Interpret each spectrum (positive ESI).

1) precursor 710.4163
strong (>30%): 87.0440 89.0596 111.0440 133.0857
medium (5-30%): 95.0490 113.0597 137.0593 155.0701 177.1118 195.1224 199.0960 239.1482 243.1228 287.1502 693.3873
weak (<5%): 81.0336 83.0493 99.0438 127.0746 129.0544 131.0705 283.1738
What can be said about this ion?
Ranked ion formulas (unconfirmed): C30H64NO17+ (100% of fragment height). The first would be C30H60O17 as [M+NH4]+. Under C30H64NO17+: peaks explained: 693.3873 C30H61O17+, 243.1228 C12H19O5+, 239.1482 C10H23O6+, 199.0960 C10H15O4+, 195.1224 C8H19O5+, 177.1118 C8H17O4+, 155.0701 C8H11O3+, 137.0593 C8H9O2+, 133.0857 C6H13O3+, 131.0705 C6H11O3+, 113.0597 C6H9O2+, 111.0440 C6H7O2+, 99.0438 C5H7O2+, 95.0490 C6H7O+, 89.0596 C4H9O2+, 87.0440 C4H7O2+. Observed at 253 s.

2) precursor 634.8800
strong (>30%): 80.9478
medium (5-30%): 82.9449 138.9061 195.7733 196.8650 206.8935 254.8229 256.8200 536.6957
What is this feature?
Reads as inorganic or metal-containing ion. Observed at 36 s.

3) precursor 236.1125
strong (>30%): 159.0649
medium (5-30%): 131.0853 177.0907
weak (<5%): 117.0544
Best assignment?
Tentatively triacetin, CC(=O)OCC(COC(C)=O)OC(C)=O or a related isomer (C9H14O6, [M+NH4]+). Observed at 214 s.
Structure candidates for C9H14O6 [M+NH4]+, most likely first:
- triacetin, CC(=O)OCC(COC(C)=O)OC(C)=O 0.43
- something else 0.57
Fragment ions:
- 159.0649 C7H11O4+ loss of C2H7NO2

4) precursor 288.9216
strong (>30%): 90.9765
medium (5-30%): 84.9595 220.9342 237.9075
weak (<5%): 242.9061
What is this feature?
Reads as inorganic or metal-containing ion. Observed at 157 s.

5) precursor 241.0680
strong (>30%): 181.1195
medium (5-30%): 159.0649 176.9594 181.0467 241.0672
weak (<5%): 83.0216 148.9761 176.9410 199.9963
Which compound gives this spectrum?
Ion formula probably C9H14NaO6+. Some main peaks are unassigned, so the spectrum may be mixed. Observed at 244 s.

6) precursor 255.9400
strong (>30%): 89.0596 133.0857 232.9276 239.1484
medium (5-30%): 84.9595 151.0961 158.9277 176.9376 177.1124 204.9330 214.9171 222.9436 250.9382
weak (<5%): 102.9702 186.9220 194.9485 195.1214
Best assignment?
No confident match or formula. Observed at 127 s.

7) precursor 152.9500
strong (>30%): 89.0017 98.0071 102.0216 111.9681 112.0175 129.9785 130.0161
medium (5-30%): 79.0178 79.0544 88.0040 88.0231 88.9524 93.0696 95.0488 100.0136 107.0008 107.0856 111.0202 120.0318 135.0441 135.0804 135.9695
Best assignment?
No annotation. Observed at 165 s.

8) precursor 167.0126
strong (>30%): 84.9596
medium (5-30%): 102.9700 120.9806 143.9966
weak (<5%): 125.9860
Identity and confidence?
Likely calcium adduct ion: CaC5H7N2O2+. Observed at 229 s.
